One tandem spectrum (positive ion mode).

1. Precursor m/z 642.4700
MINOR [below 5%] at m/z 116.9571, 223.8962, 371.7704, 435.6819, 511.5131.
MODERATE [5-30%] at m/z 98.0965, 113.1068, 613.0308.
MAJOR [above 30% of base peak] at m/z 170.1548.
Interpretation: Small ions: 170.1548 C10H20NO+, 113.1068 C6H13N2+, 98.0965 C6H12N+. It comes off at 39.0 min.

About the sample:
Source: Homo sapiens
MS platform: LTQ Orbitrap Velos
Sample: material: primary human airway epithelial cells; time: 12 h; treatment: mock infection; method: lipidomics LC-MS/MS positive mode, HSS T3 column, LTQ Orbitrap Velos
Data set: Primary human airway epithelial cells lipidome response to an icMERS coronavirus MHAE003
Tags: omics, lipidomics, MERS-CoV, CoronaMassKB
